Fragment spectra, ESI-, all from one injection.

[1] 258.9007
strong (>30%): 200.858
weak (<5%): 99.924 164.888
Reads as inorganic or metal-containing ion. This scan alone may not settle the call. Confidence 0.78. Observed at 1367 s. Collision energy 21.5.

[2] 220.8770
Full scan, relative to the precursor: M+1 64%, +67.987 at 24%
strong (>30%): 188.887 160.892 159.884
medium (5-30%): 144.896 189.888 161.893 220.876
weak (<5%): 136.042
Reads as inorganic or metal-containing ion. Confidence 0.80. Observed at 1369 s. Collision energy 21.5.

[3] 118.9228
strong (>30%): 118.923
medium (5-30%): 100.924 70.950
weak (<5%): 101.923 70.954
Reads as inorganic or metal-containing ion. This scan alone may not settle the call. Confidence 0.78. The spectrum may be mixed. Observed at 1369 s. Collision energy 21.5.

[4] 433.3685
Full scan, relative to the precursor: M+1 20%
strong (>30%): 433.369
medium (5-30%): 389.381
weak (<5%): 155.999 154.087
Composition C28H49O3-; not identified further. This scan alone may not settle the call. Observed at 1365 s. Collision energy 21.5.

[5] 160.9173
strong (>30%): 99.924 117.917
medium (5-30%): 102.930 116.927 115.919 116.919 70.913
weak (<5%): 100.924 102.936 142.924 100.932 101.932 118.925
Reads as inorganic or metal-containing ion. Confidence 0.80. The spectrum may be mixed. Observed at 1368 s. Collision energy 21.5.

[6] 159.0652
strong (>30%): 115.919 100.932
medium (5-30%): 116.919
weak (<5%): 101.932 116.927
Reads as inorganic or metal-containing ion. Confidence 0.80. The spectrum may be mixed. Observed at 1366 s. Collision energy 21.5.

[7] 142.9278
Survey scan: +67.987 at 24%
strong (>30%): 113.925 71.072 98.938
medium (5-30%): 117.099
Reads as inorganic or metal-containing ion. Confidence 0.65. Observed at 1365 s. Collision energy 21.5.

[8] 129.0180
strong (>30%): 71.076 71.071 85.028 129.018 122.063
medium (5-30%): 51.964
Reads as inorganic or metal-containing ion. This scan alone may not settle the call. Confidence 0.78. The spectrum may be mixed. Observed at 1360 s. Collision energy 21.5.

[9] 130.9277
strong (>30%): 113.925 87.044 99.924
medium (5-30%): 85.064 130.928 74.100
Reads as inorganic or metal-containing ion. Confidence 0.80. The spectrum may be mixed. Observed at 1368 s. Collision energy 21.5.

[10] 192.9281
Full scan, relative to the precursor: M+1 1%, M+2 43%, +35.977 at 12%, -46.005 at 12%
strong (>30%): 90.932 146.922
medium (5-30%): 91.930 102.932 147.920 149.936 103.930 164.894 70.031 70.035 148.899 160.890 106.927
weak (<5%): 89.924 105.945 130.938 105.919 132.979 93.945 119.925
Reads as inorganic or metal-containing ion. Confidence 0.80. Observed at 1367 s. Collision energy 21.5.

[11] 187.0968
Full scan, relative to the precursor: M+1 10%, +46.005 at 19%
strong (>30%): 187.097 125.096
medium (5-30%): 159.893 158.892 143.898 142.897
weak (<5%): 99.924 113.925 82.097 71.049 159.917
Reads as inorganic or metal-containing ion. This scan alone may not settle the call. Confidence 0.78. Observed at 1367 s. Collision energy 21.5.

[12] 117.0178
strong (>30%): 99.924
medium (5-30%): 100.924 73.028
Reads as inorganic or metal-containing ion. This scan alone may not settle the call. Confidence 0.78. The spectrum may be mixed. Observed at 1366 s. Collision energy 21.5.

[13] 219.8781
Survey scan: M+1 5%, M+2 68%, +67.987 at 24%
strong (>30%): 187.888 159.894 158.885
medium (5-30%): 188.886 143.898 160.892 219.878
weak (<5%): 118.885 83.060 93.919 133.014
Reads as inorganic or metal-containing ion. Confidence 0.80. Observed at 1369 s. Collision energy 21.5.

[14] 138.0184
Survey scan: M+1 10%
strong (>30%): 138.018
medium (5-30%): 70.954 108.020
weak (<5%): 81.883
Reads as inorganic or metal-containing ion. This scan alone may not settle the call. Confidence 0.78. Observed at 1362 s. Collision energy 21.5.

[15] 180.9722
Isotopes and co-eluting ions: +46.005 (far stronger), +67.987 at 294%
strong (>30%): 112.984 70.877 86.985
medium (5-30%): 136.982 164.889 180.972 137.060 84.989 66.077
Reads as inorganic or metal-containing ion. Confidence 0.80. Observed at 1366 s. Collision energy 21.5.

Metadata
Sample origin: Solanum lycopersicum
Instrument: Thermo Q Exactive Plus Orbitrap
Sample: strain: Moneymaker; method: C30 reversed phase, negative mode; material: roots; extract: isopropanol/chloroform/methanol lipid extraction; treatment: hypoxia (48 h waterlogging)
Project: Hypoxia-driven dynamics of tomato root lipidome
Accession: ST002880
